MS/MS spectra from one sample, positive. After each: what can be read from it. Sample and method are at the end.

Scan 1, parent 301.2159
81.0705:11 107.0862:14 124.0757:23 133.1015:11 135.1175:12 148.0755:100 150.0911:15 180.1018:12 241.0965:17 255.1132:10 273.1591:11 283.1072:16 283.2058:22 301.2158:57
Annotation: Ion formula probably C20H29O2+. Much of the strong signal is not assigned to this ion. It comes off at 211 s.

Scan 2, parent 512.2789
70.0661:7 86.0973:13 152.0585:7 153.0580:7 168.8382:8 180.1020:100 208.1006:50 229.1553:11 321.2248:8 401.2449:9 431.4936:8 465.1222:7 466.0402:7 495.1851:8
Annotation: Ion formula probably C25H42N3O6S+. Estimated probability 0.50. It comes off at 211 s.

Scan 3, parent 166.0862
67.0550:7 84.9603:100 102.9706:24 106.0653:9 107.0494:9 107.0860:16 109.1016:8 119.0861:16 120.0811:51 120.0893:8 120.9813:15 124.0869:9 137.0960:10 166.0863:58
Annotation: The ion is C9H12NO2+. It comes off at 211 s.

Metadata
Organism or sample type: Rattus norvegicus
MS platform: Q Exactive
Method: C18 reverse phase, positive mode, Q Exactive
Strain: Sprague Dawley
Time: time point 3
Treatment: prebiotic diet (GOS and polydextrose)
Extract: methanol-water methanol-water (1:1)
Latitude and longitude as deposited: 42.06 N, 87.67 W
Sleep: ad libitum
Material: feces
Dataset: ONR Primary - Stool and Plasma
Accession: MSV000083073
